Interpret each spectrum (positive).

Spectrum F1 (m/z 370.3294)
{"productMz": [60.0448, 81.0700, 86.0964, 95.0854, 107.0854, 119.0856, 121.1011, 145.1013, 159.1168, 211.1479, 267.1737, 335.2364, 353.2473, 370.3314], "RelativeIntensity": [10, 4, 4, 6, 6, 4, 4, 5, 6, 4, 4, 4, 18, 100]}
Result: Ion formula C22H44NO3+; adduct and structure open. A better scan would help confirm this. Retention 3.3 min.
Assigned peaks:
  370.3314 precursor
  159.1168 C12H15+
  145.1013 C11H13+
  121.1011 C9H13+
  119.0856 C9H11+
  107.0854 C8H11+
  95.0854 C7H11+
  86.0964 C5H12N+
  81.0700 C6H9+
  60.0448 C2H6NO+

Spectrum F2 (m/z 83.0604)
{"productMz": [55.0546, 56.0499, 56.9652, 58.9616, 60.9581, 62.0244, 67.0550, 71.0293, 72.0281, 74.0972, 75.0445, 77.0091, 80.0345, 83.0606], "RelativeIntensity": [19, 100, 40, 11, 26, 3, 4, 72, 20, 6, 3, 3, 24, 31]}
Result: Ion formula C4H7N2+; adduct and structure open. A better scan would help confirm this. Much of the strong signal is not assigned to this ion. Retention 3.3 min.

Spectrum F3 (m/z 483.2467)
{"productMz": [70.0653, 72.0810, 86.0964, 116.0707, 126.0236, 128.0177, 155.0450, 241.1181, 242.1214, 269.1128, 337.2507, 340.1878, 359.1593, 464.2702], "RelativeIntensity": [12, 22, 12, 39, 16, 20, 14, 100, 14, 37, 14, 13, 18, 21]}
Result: By mass alone: 155.0450 C6H7N2O3+, 116.0707 C5H10NO2+, 86.0964 C5H12N+, 72.0810 C4H10N+, 70.0653 C4H8N+. Retention 3.3 min.

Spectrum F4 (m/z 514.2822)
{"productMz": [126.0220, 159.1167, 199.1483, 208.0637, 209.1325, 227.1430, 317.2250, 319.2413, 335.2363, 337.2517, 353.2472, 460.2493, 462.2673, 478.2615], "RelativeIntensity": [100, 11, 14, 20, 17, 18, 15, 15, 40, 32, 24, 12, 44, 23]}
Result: Tentatively 7-oxo-taurodeoxycholate, CC(CCC(=O)NCCS(=O)(=O)O)C1CCC2C3C(=O)CC4CC(O)CCC4(C)C3CC(O)C12C (C26H43NO7S, [M+H]+). Likely class: Steroids and steroid derivatives. Retention 3.4 min.
Chance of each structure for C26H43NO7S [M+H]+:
  51% 7-oxo-taurodeoxycholate, CC(CCC(=O)NCCS(=O)(=O)O)C1CCC2C3C(=O)CC4CC(O)CCC4(C)C3CC(O)C12C
  49% not listed
Assigned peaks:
  478.2615 C26H40NO5S+
  353.2472 C24H33O2+
  337.2517 C24H33O+
  335.2363 C24H31O+
  319.2413 C24H31+
  317.2250 C24H29+
  227.1430 C16H19O+
  209.1325 C16H17+
  208.0637 C7H14NO4S+
  199.1483 C15H19+
  159.1167 C12H15+
  126.0220 C2H8NO3S+

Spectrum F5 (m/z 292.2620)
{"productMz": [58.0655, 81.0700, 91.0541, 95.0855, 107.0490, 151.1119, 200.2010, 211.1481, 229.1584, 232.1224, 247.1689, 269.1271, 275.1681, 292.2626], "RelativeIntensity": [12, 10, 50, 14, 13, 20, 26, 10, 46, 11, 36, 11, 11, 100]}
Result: Likely formula C19H34NO ([M]+, ion C19H34NO+). Retention 3.4 min.

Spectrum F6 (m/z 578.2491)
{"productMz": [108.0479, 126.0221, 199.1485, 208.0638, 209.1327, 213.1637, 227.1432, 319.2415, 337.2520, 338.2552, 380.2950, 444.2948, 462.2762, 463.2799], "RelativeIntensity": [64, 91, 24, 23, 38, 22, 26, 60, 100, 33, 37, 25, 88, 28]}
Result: Best ion formula, uncertain: C26H44NO9S2+. A better scan would help confirm this. Retention 3.4 min.
Chance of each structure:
  15% 3-Sulfocholyltaurine, CC(CCC(=O)NCCS(=O)(=O)O)C1CCC2C3C(O)CC4CC(OS(=O)(=O)O)CCC4(C)C3CC(O)C12C as [M+H-H2O]+
  5% CC(CCC(=O)NCCS(=O)(=O)O)C1CCC2C3C(OS(=O)(=O)O)CC4CC(O)CCC4(C)C3CC(O)C12C as [M+H-H2O]+
  5% CC(CCC(=O)NCCS(=O)(=O)O)C1CCC2C3C(O)C=C4CC(OS(=O)(=O)O)CCC4(C)C3CCC12C as [M+H]+
  75% not listed
Assigned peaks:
  444.2948 C23H42NO7+
  337.2520 C24H33O+
  319.2415 C24H31+
  227.1432 C16H19O+
  213.1637 C16H21+
  209.1327 C16H17+
  208.0638 C7H14NO4S+
  199.1485 C15H19+
  126.0221 C2H8NO3S+
  108.0479 C3H10NOS+

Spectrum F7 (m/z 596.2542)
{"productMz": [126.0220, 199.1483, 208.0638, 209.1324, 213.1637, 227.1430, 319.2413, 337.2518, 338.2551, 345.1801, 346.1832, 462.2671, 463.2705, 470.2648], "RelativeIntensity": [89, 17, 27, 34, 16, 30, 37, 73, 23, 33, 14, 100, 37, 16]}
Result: [M+H]+ of C26H45NO10S2; a weak lead is 3-Sulfocholyltaurine, CC(CCC(=O)NCCS(=O)(=O)O)C1CCC2C3C(O)CC4CC(OS(=O)(=O)O)CCC4(C)C3CC(O)C12C or something close to it. Retention 3.4 min.
Chance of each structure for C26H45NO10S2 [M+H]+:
  40% 3-Sulfocholyltaurine, CC(CCC(=O)NCCS(=O)(=O)O)C1CCC2C3C(O)CC4CC(OS(=O)(=O)O)CCC4(C)C3CC(O)C12C
  13% CC(CCC(=O)NCCS(=O)(=O)O)C1CCC2C3C(OS(=O)(=O)O)CC4CC(O)CCC4(C)C3CC(O)C12C
  6% CC(CCC(=O)NCCS(=O)(=O)O)C1CCC2C3C(OS(=O)(=O)O)C(O)C4CC(O)CCC4(C)C3CCC12C
  41% not listed
Assigned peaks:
  462.2671 C22H40NO9+
  337.2518 C24H33O+
  319.2413 C24H31+
  227.1430 C16H19O+
  213.1637 C16H21+
  209.1324 C16H17+
  208.0638 C7H14NO4S+
  199.1483 C15H19+
  126.0220 C2H8NO3S+

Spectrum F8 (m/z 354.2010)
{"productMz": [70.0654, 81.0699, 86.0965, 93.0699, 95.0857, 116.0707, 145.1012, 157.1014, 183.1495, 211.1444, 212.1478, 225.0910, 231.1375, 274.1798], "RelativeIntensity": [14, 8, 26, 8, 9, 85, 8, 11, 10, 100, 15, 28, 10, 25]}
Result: Likely formula C17H27N3O5 ([M+H]+, ion C17H28N3O5+). Retention 3.4 min.
Assigned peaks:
  231.1375 C15H19O2+
  225.0910 C15H13O2+
  211.1444 C11H19N2O2+
  183.1495 C10H19N2O+
  157.1014 C12H13+
  145.1012 C11H13+
  116.0707 C5H10NO2+
  95.0857 C7H11+
  93.0699 C7H9+
  86.0965 C5H12N+
  81.0699 C6H9+
  70.0654 C4H8N+

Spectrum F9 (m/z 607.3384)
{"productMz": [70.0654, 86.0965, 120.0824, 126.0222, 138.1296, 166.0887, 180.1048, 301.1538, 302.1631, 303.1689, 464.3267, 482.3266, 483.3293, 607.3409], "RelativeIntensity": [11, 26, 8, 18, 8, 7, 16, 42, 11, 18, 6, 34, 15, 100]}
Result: By mass alone: 86.0965 C5H12N+, 70.0654 C4H8N+. Possible markers: 70.0654 (proline immonium). Retention 3.4 min.

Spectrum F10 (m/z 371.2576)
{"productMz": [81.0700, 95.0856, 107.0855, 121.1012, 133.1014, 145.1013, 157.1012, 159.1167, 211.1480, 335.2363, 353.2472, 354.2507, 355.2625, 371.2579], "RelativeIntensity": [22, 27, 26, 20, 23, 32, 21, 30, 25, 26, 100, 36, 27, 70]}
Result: Neutral losses: H2O to 353.2472, 2 H2O to 335.2363. By mass alone: 159.1167 C12H15+, 157.1012 C12H13+, 145.1013 C11H13+, 133.1014 C10H13+, 121.1012 C9H13+, 107.0855 C8H11+, 95.0856 C7H11+, 81.0700 C6H9+. Retention 3.4 min.

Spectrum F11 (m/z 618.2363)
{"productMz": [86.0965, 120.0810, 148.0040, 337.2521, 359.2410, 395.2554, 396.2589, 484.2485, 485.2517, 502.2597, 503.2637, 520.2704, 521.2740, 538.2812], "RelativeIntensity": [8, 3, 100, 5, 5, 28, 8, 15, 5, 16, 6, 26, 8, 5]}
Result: [M+Na]+ of C26H45NO10S2; a weak lead is 3-Sulfocholyltaurine, CC(CCC(=O)NCCS(=O)(=O)O)C1CCC2C3C(O)CC4CC(OS(=O)(=O)O)CCC4(C)C3CC(O)C12C or something close to it. Likely class: Steroids and steroid derivatives. Retention 3.4 min.
Chance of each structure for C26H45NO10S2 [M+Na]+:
  14% 3-Sulfocholyltaurine, CC(CCC(=O)NCCS(=O)(=O)O)C1CCC2C3C(O)CC4CC(OS(=O)(=O)O)CCC4(C)C3CC(O)C12C
  9% CC(CCC(=O)NCCS(=O)(=O)O)C1CCC2C3C(OS(=O)(=O)O)CC4CC(O)CCC4(C)C3CC(O)C12C
  7% CC(CCC(=O)NCCS(=O)(=O)O)C1CCC2C3C(OS(=O)(=O)O)C(O)C4CC(O)CCC4(C)C3CCC12C
  70% not listed
Assigned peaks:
  538.2812 C26H45NNaO7S+
  520.2704 C26H43NNaO6S+
  86.0965 C5H12N+

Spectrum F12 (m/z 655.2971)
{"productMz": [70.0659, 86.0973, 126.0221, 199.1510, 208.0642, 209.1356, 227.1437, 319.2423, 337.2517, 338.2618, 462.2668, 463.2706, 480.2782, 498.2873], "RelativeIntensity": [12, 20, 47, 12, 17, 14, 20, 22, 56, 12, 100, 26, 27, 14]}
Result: Likely formula C28H47NO11S2 ([M+NH4]+, ion C28H51N2O11S2+). Retention 3.4 min.
Assigned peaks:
  498.2873 C26H44NO6S+
  462.2668 C26H40NO4S+
  227.1437 C16H19O+
  209.1356 C13H21S+
  208.0642 C7H14NO4S+
  199.1510 C12H23S+
  126.0221 C2H8NO3S+
  86.0973 C5H12N+
  70.0659 C4H8N+

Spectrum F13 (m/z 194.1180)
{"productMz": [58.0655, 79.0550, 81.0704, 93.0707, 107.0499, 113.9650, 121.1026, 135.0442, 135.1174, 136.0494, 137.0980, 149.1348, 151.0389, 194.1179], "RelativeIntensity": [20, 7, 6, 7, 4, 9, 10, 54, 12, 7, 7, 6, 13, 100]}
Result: Likely formula C11H15NO2 ([M+H]+, ion C11H16NO2+). Retention 3.4 min.
Assigned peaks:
  194.1179 precursor
  135.1174 C10H15+
  135.0442 C8H7O2+
  107.0499 C7H7O+
  93.0707 C7H9+
  81.0704 C6H9+
  79.0550 C6H7+
  58.0655 C3H8N+

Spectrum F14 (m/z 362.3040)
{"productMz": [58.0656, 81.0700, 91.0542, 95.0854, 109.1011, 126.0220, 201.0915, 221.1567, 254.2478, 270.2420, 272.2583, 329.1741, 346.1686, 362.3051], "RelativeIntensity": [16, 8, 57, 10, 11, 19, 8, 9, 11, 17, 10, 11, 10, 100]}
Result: Likely formula C23H40NO2 ([M]+, ion C23H40NO2+). A better scan would help confirm this. Retention 3.5 min.
Chance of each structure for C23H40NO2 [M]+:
  33% C[N+](C)(CCCCCCCCCCCCCC(=O)O)Cc1ccccc1
  67% not listed
Assigned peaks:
  362.3051 precursor
  272.2583 C16H34NO2+
  270.2420 C16H32NO2+
  254.2478 C16H32NO+
  109.1011 C8H13+
  95.0854 C7H11+
  91.0542 C7H7+
  81.0700 C6H9+
  58.0656 C3H8N+

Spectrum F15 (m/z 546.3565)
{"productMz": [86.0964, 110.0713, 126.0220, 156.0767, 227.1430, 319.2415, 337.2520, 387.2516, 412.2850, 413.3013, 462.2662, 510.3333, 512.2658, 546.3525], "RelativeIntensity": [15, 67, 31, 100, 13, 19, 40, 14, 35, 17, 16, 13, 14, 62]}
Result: [M+H]+ of C30H47N3O6; a weak lead is His-CA, CC(CCC(=O)NC(Cc1cnc[nH]1)C(=O)O)C1CCC2C3C(O)CC4CC(O)CCC4(C)C3CC(O)C12C or something close to it. Retention 3.5 min.
Assigned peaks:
  546.3525 precursor
  510.3333 C30H44N3O4+
  413.3013 C22H41N2O5+
  412.2850 C26H38NO3+
  337.2520 C24H33O+
  319.2415 C24H31+
  227.1430 C16H19O+
  156.0767 C6H10N3O2+
  110.0713 C5H8N3+
  86.0964 C5H12N+

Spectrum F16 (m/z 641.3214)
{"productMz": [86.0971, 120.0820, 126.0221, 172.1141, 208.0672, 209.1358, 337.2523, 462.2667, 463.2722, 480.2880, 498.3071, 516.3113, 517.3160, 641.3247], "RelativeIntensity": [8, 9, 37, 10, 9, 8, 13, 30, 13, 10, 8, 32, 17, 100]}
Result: By mass alone: 86.0971 C5H12N+. Possible markers: 86.0971 (leucine or isoleucine immonium). Retention 3.5 min.

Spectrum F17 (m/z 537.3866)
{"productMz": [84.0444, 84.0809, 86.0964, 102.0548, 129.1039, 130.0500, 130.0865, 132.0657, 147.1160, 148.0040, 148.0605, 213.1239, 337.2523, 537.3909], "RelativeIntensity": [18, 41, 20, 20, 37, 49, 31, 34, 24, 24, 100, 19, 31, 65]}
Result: Likely formula C30H52N2O6 ([M+H]+, ion C30H53N2O6+). A better scan would help confirm this. Retention 3.5 min.
Chance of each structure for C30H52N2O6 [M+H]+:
  6% Lys-CA, CC(CCC(=O)NC(CCCCN)C(=O)O)C1CCC2C3C(O)CC4CC(O)CCC4(C)C3CC(O)C12C
  4% Lys-bMCA, CC(CCC(=O)NC(CCCCN)C(=O)O)C1CCC2C3C(O)C(O)C4CC(O)CCC4(C)C3CCC12C (in silico)
  90% not listed
Assigned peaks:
  537.3909 precursor
  213.1239 C10H17N2O3+
  148.0605 C5H10NO4+
  147.1160 C11H15+
  132.0657 C5H10NO3+
  130.0865 C6H12NO2+
  130.0500 C5H8NO3+
  102.0548 C4H8NO2+
  86.0964 C5H12N+
  84.0809 C5H10N+
  84.0444 C4H6NO+

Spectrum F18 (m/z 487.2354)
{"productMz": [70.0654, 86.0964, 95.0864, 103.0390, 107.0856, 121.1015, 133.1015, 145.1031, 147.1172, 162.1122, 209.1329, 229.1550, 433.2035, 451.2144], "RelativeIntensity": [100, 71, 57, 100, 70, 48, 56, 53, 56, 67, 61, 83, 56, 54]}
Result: Neutral losses: 2 H2O to 451.2144, 3 H2O to 433.2035. By mass alone: 147.1172 C11H15+, 133.1015 C10H13+, 121.1015 C9H13+, 107.0856 C8H11+, 103.0390 C4H7O3+, 95.0864 C7H11+, 86.0964 C5H12N+, 70.0654 C4H8N+. Possible markers: 86.0964 (leucine or isoleucine immonium), 70.0654 (proline immonium). Retention 3.5 min.

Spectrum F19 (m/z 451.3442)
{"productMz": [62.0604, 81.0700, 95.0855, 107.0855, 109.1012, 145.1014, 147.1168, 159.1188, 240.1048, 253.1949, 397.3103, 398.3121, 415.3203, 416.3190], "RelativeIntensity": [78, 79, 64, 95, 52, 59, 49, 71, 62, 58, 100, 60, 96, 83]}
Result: Ion formula C27H47O5+; adduct and structure open. Retention 3.5 min.

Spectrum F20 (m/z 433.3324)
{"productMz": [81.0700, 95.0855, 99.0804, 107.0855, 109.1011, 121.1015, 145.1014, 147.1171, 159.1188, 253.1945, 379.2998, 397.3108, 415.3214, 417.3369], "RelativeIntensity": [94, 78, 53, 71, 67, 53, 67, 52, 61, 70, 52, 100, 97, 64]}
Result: Neutral losses: H2O to 415.3214, 2 H2O to 397.3108, 3 H2O to 379.2998. By mass alone: 147.1171 C11H15+, 145.1014 C11H13+, 121.1015 C9H13+, 109.1011 C8H13+, 107.0855 C8H11+, 95.0855 C7H11+, 81.0700 C6H9+. Retention 3.5 min.

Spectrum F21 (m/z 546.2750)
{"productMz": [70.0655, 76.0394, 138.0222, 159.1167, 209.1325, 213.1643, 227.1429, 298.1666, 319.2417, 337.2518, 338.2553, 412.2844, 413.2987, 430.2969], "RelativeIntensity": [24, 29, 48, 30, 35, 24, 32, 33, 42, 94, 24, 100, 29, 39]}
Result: [M+H]+ of C26H43NO9S; a weak lead is CC(CCC(=O)NCC(=O)O)C1CCC2C3C(O)CC4CC(OS(=O)(=O)O)CCC4(C)C3CC(O)C12C or something close to it. Retention 3.5 min.
Chance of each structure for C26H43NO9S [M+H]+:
  19% CC(CCC(=O)NCC(=O)O)C1CCC2C3C(O)CC4CC(OS(=O)(=O)O)CCC4(C)C3CC(O)C12C
  6% CC(CCC(=O)NCC(=O)O)C1CCC2C3C(OS(=O)(=O)O)CC4CC(O)CCC4(C)C3CC(O)C12C
  75% not listed
Assigned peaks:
  430.2969 C23H44NO4S+
  412.2844 C23H40O6+•
  337.2518 C24H33O+
  319.2417 C24H31+
  227.1429 C16H19O+
  213.1643 C16H21+
  209.1325 C16H17+
  159.1167 C12H15+
  138.0222 C3H8NO3S+
  76.0394 C2H6NO2+
  70.0655 C4H8N+

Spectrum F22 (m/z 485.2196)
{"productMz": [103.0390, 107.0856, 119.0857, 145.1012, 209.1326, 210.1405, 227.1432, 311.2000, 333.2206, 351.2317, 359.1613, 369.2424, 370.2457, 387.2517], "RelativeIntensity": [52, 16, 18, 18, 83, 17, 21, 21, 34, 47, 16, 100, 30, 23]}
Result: Likely formula C24H36O8S ([M+H]+, ion C24H37O8S+). Likely class: Steroids and steroid derivatives. Retention 3.5 min.
Assigned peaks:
  387.2517 C24H35O4+
  311.2000 C21H27O2+
  227.1432 C16H19O+
  210.1405 C16H18+•
  209.1326 C16H17+
  145.1012 C11H13+
  119.0857 C9H11+
  107.0856 C8H11+
  103.0390 C4H7O3+

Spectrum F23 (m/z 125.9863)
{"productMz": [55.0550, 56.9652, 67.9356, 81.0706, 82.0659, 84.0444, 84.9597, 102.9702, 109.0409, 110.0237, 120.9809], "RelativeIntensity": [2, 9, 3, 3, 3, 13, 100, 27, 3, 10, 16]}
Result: Reads as calcium adduct ion (CaC3H4NO2+). Retention 3.6 min.

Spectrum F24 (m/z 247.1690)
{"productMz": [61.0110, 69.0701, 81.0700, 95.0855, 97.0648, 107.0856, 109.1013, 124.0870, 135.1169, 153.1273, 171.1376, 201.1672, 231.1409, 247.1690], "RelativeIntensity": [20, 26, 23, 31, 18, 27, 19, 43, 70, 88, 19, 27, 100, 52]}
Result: Ion formula C16H23O2+; adduct and structure open. Retention 3.6 min.
Chance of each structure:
  6% 10-phenoxydecanoic acid, O=C(O)CCCCCCCCCOc1ccccc1 as [M+H-H2O]+
  5% C=CCCCCCCCC(=O)Oc1ccccc1 as [M+H]+ (in silico)
  89% not listed
Assigned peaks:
  247.1690 precursor
  171.1376 C10H19O2+
  153.1273 C10H17O+
  135.1169 C10H15+
  109.1013 C8H13+
  107.0856 C8H11+
  97.0648 C6H9O+
  95.0855 C7H11+
  81.0700 C6H9+
  69.0701 C5H9+

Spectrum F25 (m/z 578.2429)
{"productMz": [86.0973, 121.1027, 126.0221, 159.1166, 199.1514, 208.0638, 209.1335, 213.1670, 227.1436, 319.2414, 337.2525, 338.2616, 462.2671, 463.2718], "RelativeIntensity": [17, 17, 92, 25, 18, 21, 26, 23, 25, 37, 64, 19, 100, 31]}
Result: [M+H-H2O]+ of C26H45NO10S2; a weak lead is 3-Sulfocholyltaurine, CC(CCC(=O)NCCS(=O)(=O)O)C1CCC2C3C(O)CC4CC(OS(=O)(=O)O)CCC4(C)C3CC(O)C12C or something close to it. Retention 3.6 min.
Chance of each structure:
  20% 3-Sulfocholyltaurine, CC(CCC(=O)NCCS(=O)(=O)O)C1CCC2C3C(O)CC4CC(OS(=O)(=O)O)CCC4(C)C3CC(O)C12C as [M+H-H2O]+
  7% CC(CCC(=O)NCCS(=O)(=O)O)C1CCC2C3C(OS(=O)(=O)O)CC4CC(O)CCC4(C)C3CC(O)C12C as [M+H-H2O]+
  6% CC(CCC(=O)NCCS(=O)(=O)O)C1CCC2C3C(O)C=C4CC(OS(=O)(=O)O)CCC4(C)C3CCC12C as [M+H]+
  67% not listed
Assigned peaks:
  462.2671 C22H40NO9+
  338.2616 C24H34O+•
  337.2525 C24H33O+
  319.2414 C24H31+
  227.1436 C16H19O+
  213.1670 C13H25S+
  209.1335 C16H17+
  208.0638 C7H14NO4S+
  199.1514 C12H23S+
  159.1166 C12H15+
  126.0221 C2H8NO3S+
  86.0973 C5H12N+

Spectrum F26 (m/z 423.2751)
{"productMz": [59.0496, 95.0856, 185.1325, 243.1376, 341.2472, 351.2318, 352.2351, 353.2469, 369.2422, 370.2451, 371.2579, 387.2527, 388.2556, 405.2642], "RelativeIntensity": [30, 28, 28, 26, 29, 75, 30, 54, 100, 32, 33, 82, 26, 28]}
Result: Neutral losses: H2O to 405.2642, 2 H2O to 387.2527, 3 H2O to 369.2422. By mass alone: 95.0856 C7H11+, 59.0496 C3H7O+. Formula candidates: C25H35N4O2+ (82% of fragment height). Retention 3.6 min.

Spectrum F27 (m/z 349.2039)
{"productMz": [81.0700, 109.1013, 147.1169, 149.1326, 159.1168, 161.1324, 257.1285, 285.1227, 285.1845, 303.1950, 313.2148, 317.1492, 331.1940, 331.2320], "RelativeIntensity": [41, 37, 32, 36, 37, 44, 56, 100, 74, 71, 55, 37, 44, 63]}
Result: Best ion formula, uncertain: C20H29O5+. Retention 3.6 min.
Assigned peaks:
  303.1950 C19H27O3+
  285.1845 C19H25O2+
  161.1324 C12H17+
  159.1168 C12H15+
  149.1326 C11H17+
  147.1169 C11H15+
  109.1013 C8H13+
  81.0700 C6H9+

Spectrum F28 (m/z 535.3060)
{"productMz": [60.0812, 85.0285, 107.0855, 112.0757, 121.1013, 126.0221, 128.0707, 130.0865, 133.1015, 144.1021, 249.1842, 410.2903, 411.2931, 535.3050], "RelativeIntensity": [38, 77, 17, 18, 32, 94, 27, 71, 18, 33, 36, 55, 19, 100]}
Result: Likely formula C25H46N2O8S ([M+H]+, ion C25H47N2O8S+). Retention 3.6 min.
Chance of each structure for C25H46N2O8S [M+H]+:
  18% C[N+](C)(C)CC(CC(=O)[O-])OC(=O)CCCCCCCC=CCCCCCC(=O)NCCS(=O)(=O)O (in silico)
  82% not listed
Assigned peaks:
  535.3050 precursor
  410.2903 C23H40NO5+
  249.1842 C16H25O2+
  144.1021 C7H14NO2+
  133.1015 C10H13+
  130.0865 C6H12NO2+
  128.0707 C6H10NO2+
  126.0221 C2H8NO3S+
  121.1013 C9H13+
  112.0757 C6H10NO+
  107.0855 C8H11+
  85.0285 C4H5O2+
  60.0812 C3H10N+

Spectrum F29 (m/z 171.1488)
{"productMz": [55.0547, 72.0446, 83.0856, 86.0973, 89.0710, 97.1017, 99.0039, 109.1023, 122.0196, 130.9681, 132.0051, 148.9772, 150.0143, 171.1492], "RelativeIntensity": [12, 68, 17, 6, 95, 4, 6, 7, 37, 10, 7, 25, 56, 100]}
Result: Tentatively 3-Cyclohexyl-1,1-dimethylurea, CN(C)C(=O)NC1CCCCC1 (C9H18N2O, [M+H]+). Retention 3.7 min.
Chance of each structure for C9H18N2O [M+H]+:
  63% 3-Cyclohexyl-1,1-dimethylurea, CN(C)C(=O)NC1CCCCC1
  37% not listed
Assigned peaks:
  109.1023 C8H13+
  89.0710 C3H9N2O+
  86.0973 C5H12N+
  83.0856 C6H11+
  72.0446 C3H6NO+
  55.0547 C4H7+

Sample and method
Sample origin: Mus musculus
Instrument: Q-Exactive
Preparation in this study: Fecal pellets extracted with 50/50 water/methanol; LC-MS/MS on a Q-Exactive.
Extract: 50/50 water/methanol
Setting: On counter
Material: feces
Cage: 12
Latitude and longitude as deposited: 32.84 N, 117.26 W
Medium: high-fat diet
Genotype: LDLR knockout
Dose: 4 weeks
Treatment: room air control
Time: collection 2
Title: Mouse Fecal Metabolites
